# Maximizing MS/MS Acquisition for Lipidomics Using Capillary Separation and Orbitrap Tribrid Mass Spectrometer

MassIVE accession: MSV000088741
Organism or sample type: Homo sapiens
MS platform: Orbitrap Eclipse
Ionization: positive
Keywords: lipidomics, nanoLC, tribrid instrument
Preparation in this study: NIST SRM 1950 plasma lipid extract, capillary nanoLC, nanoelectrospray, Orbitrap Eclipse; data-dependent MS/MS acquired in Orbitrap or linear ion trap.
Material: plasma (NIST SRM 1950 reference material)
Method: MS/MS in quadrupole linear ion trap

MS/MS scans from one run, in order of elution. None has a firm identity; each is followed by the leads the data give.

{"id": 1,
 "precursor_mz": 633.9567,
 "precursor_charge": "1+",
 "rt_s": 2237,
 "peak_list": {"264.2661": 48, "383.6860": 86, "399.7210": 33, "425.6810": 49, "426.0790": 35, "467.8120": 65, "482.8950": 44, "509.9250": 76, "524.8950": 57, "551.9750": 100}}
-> Likely inorganic or metal-containing ion.

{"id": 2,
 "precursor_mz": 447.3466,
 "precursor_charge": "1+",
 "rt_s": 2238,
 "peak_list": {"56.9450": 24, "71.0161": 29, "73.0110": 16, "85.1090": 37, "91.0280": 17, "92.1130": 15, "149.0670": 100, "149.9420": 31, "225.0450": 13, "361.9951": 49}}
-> Best ion formula, uncertain: C28H47O4+. A better scan would help confirm this. Much of the strong signal is not assigned to this ion.

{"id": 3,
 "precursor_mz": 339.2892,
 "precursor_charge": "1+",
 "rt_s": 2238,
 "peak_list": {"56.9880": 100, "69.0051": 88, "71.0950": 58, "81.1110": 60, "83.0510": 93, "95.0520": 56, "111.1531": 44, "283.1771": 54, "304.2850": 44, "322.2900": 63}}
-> Best ion formula, uncertain: C21H39O3+. A better scan would help confirm this. Much of the strong signal is not assigned to this ion.

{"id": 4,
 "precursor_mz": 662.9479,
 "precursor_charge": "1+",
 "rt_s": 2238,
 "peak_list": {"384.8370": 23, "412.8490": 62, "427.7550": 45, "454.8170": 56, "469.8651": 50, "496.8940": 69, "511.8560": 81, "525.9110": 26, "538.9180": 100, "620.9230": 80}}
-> Likely inorganic or metal-containing ion.

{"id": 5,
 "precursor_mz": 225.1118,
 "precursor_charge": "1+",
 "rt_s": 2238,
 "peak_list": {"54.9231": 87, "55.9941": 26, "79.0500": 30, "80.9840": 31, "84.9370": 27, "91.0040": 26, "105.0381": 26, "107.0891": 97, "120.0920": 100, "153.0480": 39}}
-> The ion is C12H17O4+. A better scan would help confirm this. Much of the strong signal is not assigned to this ion.

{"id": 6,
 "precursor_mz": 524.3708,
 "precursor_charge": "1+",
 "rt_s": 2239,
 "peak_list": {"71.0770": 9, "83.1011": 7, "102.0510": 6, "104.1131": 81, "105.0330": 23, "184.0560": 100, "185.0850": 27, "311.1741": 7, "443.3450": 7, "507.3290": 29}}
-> Best ion formula, uncertain: C26H55NO7P+. A better scan would help confirm this.

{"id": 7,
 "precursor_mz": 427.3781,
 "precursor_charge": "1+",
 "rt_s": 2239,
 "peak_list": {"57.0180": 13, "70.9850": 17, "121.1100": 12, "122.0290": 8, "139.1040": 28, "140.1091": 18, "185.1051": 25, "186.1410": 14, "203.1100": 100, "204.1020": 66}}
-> The ion is C26H51O4+. A better scan would help confirm this. Much of the strong signal is not assigned to this ion.

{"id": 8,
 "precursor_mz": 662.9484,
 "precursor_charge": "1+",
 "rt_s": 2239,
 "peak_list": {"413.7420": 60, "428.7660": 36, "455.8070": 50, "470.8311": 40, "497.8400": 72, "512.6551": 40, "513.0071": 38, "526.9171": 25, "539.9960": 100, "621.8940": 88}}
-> Likely inorganic or metal-containing ion.

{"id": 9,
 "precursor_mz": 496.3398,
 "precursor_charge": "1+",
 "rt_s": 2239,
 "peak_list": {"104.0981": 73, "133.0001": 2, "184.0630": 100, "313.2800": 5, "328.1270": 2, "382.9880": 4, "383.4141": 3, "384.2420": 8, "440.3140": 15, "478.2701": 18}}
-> Best ion formula, uncertain: C24H51NO7P+. A better scan would help confirm this.

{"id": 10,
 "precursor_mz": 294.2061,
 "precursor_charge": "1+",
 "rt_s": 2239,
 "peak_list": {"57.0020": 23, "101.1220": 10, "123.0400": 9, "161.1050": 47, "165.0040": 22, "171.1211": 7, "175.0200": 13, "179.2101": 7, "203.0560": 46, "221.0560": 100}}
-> Best ion formula, uncertain: C17H28NO3+. Much of the strong signal is not assigned to this ion.

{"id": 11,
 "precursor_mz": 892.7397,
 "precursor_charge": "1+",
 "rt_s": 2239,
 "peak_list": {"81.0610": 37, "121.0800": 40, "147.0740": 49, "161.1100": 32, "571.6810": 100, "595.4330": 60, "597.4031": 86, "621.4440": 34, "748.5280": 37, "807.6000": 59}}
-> Best ion formula, uncertain: C57H98NO6+.

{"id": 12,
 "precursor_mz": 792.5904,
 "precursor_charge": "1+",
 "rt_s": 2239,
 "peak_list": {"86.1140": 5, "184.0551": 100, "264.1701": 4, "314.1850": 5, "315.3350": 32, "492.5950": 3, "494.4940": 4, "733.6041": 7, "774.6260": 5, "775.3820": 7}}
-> Best ion formula, uncertain: C46H83NO7P+. Much of the strong signal is not assigned to this ion.

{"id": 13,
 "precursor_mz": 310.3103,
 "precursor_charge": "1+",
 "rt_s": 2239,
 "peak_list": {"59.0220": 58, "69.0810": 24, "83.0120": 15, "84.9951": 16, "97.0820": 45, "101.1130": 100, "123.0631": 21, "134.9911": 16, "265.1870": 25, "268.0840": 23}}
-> Best ion formula, uncertain: C20H40NO+. Much of the strong signal is not assigned to this ion.

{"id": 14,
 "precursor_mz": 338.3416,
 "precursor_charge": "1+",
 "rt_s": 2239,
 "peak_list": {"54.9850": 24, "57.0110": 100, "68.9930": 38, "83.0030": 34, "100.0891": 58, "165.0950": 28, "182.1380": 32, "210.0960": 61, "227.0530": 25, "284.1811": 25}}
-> No confident match or formula.

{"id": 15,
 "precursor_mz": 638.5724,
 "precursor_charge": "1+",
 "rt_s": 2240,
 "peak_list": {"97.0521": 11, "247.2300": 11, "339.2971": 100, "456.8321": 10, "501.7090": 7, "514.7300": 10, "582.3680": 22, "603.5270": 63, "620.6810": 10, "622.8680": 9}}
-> Best ion formula, uncertain: C39H76NO5+. Much of the strong signal is not assigned to this ion.

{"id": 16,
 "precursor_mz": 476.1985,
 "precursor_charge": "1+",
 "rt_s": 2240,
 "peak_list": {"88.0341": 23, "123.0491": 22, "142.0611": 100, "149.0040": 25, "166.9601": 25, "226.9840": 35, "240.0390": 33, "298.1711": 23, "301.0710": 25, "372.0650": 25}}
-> Unassigned.

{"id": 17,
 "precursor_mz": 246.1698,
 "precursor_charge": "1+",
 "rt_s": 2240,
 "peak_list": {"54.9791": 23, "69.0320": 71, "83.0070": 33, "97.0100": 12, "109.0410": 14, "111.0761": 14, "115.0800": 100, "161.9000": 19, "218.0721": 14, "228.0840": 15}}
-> Best ion formula, uncertain: C12H24NO4+. Much of the strong signal is not assigned to this ion.

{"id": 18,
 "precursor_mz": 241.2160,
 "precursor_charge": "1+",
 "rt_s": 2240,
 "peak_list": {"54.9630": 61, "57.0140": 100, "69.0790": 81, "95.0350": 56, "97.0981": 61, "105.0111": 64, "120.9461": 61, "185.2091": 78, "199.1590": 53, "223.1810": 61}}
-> No annotation.

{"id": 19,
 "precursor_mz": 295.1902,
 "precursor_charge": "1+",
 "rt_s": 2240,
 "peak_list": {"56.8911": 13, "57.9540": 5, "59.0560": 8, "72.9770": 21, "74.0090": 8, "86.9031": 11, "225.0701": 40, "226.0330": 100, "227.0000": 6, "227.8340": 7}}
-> Likely siloxane background ion. A better scan would help confirm this.

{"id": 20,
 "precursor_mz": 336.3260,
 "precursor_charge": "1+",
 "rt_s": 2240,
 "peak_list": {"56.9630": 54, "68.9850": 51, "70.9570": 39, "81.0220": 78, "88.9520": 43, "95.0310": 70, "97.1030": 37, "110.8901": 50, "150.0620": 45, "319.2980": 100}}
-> Best ion formula, uncertain: C22H42NO+.

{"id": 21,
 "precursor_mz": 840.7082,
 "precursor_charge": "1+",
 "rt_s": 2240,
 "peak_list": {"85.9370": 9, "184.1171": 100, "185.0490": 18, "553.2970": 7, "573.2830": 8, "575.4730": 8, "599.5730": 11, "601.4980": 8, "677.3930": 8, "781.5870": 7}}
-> Best ion formula, uncertain: C53H94NO6+. Much of the strong signal is not assigned to this ion.

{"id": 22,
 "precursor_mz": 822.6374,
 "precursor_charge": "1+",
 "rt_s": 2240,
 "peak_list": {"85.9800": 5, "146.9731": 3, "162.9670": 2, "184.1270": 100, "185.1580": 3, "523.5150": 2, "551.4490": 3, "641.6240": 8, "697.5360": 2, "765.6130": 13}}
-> Best ion formula, uncertain: C48H89NO7P+. A better scan would help confirm this. Much of the strong signal is not assigned to this ion.

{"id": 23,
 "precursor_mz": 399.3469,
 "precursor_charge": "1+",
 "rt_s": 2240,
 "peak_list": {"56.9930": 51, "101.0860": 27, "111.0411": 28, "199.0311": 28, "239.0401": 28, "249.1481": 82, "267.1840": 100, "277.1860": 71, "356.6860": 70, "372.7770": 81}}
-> No annotation.

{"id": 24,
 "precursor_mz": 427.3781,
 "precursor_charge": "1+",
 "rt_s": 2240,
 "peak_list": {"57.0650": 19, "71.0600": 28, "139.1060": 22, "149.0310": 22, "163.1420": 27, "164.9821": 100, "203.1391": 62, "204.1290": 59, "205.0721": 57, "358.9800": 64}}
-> The ion is C26H51O4+. A better scan would help confirm this. Much of the strong signal is not assigned to this ion.

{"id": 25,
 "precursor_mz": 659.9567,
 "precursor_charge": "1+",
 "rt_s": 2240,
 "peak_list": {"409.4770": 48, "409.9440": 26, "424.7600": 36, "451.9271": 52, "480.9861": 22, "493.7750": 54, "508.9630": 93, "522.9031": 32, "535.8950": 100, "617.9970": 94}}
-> Likely inorganic or metal-containing ion.

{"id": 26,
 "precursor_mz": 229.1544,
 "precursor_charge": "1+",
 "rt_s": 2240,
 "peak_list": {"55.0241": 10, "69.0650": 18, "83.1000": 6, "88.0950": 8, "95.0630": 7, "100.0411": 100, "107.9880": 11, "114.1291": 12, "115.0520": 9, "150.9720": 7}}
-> Best ion formula, uncertain: C11H21N2O3+. A better scan would help confirm this. Much of the strong signal is not assigned to this ion.

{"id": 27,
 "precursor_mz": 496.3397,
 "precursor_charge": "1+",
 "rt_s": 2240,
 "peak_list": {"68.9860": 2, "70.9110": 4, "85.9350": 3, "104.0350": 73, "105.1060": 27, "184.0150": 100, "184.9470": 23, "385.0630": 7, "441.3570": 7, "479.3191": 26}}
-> Best ion formula, uncertain: C24H51NO7P+.

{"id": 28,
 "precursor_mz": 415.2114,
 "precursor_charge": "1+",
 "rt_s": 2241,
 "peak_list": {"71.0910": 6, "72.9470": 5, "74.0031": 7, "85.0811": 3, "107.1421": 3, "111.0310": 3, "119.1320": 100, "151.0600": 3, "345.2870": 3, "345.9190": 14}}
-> Best ion formula, uncertain: C24H31O6+. Another ion of the same compound would help confirm this. Much of the strong signal is not assigned to this ion.

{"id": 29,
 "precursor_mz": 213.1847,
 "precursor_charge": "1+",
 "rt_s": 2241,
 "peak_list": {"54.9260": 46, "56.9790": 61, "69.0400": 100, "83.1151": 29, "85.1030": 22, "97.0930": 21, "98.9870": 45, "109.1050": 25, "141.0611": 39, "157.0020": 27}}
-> Best ion formula, uncertain: C13H25O2+. Much of the strong signal is not assigned to this ion.

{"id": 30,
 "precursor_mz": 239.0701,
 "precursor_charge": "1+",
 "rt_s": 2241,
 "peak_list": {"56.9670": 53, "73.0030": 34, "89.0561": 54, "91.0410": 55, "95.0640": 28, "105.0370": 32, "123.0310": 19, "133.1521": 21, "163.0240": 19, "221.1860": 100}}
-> Not annotated.
